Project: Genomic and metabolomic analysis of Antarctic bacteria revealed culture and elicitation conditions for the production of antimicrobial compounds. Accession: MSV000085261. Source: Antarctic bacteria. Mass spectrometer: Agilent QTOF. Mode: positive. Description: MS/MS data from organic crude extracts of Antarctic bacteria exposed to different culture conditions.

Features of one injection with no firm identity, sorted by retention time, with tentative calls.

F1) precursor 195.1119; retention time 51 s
over 50%: [70.065 [C4H8N+]]
20 to 50%: [53.038 [C4H5+],68.049 [C4H6N+]]
5 to 20%: [55.050,58.027 [C2H4NO+],69.055,71.066,80.046,83.073,98.056]
Which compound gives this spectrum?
Likely O=C1C2CCCN2C(=O)C2CCCN12 or a close isomer (C10H14N2O2, [M+H]+).
Ranked candidates for C10H14N2O2 [M+H]+: 72% O=C1C2CCCN2C(=O)C2CCCN12; 5% C=CCC1NC(=O)C2CCCN2C1=O; 23% other

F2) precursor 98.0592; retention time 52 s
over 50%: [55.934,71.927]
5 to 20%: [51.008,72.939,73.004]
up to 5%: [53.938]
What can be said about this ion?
Reads as inorganic or metal-containing ion.

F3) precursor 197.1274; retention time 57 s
over 50%: [70.065 [C4H8N+]]
20 to 50%: [53.037 [C4H5+],72.935]
5 to 20%: [51.022 [C4H3+],56.048 [C3H6N+],57.056,68.046,75.023,77.037 [C6H5+],80.050 [C5H6N+],90.052,101.037 [C8H5+ (loss of C2H12N2O2)],102.033 [C7H4N+ (loss of C3H13NO2)],104.039,125.039,126.043,152.048,168.080,179.059]
up to 5%: [78.042,154.067]
Annotation?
Likely formula C10H16N2O2 ([M+H]+, ion C10H17N2O2+).

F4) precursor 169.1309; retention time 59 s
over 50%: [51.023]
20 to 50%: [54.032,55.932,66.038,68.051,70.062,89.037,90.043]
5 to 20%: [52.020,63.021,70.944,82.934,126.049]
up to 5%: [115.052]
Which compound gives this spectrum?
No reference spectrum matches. No confident formula. Fragments with one fitting formula: 54.032 C3H4N+.

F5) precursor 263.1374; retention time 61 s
over 50%: [51.022 [C4H3+],77.037 [C6H5+],91.053 [C7H7+],107.046 [C2H7N2O3+]]
20 to 50%: [55.017 [C3H3O+],55.053 [C4H7+],57.057,65.039 [C5H5+],79.053 [C6H7+],92.057]
5 to 20%: [52.027,55.932,56.056,58.027 [C2H4NO+],68.018,70.025,72.079 [C4H10N+],78.039,80.050 [C5H6N+],85.036,103.050 [C3H7N2O2+],108.052,115.048,118.061,130.057,166.068]
up to 5%: [108.086,113.032]
What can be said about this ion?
Likely formula C14H18N2O3 ([M+H]+, ion C14H19N2O3+). A better scan would help confirm this.
Ranked candidates for C14H18N2O3 [M+H]+: 46% Cc1cc2ncn(C3CC(O)C(CO)O3)c2cc1C; 5% Cc1cc2ncn(C3OC(CO)CC3O)c2cc1C; 49% other

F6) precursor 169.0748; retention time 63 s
over 50%: [63.022 [C5H3+],65.037,89.037 [C7H5+ (loss of C4H4N2)]]
20 to 50%: [74.014,87.022,88.030,113.039 [C9H5+ (loss of C2H4N2)],114.036,115.051]
5 to 20%: [51.024 [C4H3+],62.015,64.027,66.041,75.021,86.012,91.050,99.009,101.039 [C8H5+ (loss of C3H4N2)],116.058,117.059,140.048 [C10H6N+ (loss of CH3N)]]
up to 5%: [52.028,53.030,90.032,90.045,103.040,115.029,127.042,142.053]
Annotation?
[M+H]+ of C11H8N2; best candidate, uncertain: Norharman, c1ccc2c(c1)[nH]c1cnccc12.
Ranked candidates for C11H8N2 [M+H]+: 52% Norharman, c1ccc2c(c1)[nH]c1cnccc12; 4% C1=Cc2c[nH]c3cccc(c23)C=N1; 44% other

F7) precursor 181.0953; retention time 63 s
over 50%: [51.023 [C4H3+],55.041,63.022 [C5H3+],70.064 [C4H8N+],75.022,76.028,77.037 [C6H5+],102.041]
20 to 50%: [53.037 [C4H5+],62.013,68.049 [C4H6N+],76.012,80.053,89.042,90.045,98.020,103.040,126.043,127.050 [C5H7N2O2+ (loss of C4H6)],140.045]
5 to 20%: [56.012 [C2H2NO+],78.039,100.029,115.052,153.064 [C7H9N2O2+ (loss of C2H4)]]
up to 5%: [152.046]
Identity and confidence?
Best ion formula, uncertain: C9H13N2O2+. A better scan would help confirm this.

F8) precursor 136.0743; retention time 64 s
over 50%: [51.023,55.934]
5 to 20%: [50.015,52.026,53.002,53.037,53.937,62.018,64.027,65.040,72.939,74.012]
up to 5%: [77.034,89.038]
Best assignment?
The ion is C8H10NO+. A better scan would help confirm this. Much of the strong signal is not assigned to this ion.
